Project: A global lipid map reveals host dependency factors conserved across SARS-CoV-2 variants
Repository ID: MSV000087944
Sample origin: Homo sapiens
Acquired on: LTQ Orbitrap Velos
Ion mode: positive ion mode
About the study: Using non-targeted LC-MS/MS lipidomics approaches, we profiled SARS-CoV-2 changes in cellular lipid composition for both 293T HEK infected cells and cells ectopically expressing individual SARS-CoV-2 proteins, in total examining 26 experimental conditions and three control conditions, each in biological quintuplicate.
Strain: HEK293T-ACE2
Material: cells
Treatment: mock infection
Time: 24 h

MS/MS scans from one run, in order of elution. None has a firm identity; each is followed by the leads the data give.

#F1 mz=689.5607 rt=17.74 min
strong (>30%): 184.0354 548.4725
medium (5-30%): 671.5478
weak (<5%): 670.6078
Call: Best ion formula, uncertain: C38H78N2O6P+. A better scan would help confirm this.

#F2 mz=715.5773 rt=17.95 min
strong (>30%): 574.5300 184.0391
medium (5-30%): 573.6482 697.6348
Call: Best ion formula, uncertain: C40H80N2O6P+. A better scan would help confirm this.

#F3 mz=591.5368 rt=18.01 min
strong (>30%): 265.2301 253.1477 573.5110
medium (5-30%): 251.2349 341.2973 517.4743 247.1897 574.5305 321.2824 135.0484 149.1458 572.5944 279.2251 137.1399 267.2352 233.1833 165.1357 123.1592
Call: Best ion formula, uncertain: C38H71O4+. A better scan would help confirm this. Much of the strong signal is not assigned to this ion.

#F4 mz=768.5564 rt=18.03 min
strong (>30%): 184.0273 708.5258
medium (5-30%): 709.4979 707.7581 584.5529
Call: Best ion formula, uncertain: C43H79NO8P+. A better scan would help confirm this.

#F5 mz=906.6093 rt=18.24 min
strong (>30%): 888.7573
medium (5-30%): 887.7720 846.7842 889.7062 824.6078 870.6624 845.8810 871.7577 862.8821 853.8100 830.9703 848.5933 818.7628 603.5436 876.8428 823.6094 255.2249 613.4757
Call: Best ion formula, uncertain: C47H89NO13P+. Much of the strong signal is not assigned to this ion.

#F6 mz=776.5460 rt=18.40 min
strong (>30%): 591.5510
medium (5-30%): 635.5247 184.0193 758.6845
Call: Best ion formula, uncertain: C41H79NO10P+. Class: Glycerophospholipids.

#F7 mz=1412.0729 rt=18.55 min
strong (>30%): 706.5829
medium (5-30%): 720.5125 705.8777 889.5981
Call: Best ion formula, uncertain: C76H153N2O16P2+. This ion alone may not settle the call. Much of the strong signal is not assigned to this ion.

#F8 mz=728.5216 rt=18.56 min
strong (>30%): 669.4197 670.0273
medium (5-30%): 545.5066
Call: Composition C38H76NNaO8P+; not identified further. A better scan would help confirm this. Much of the strong signal is not assigned to this ion.
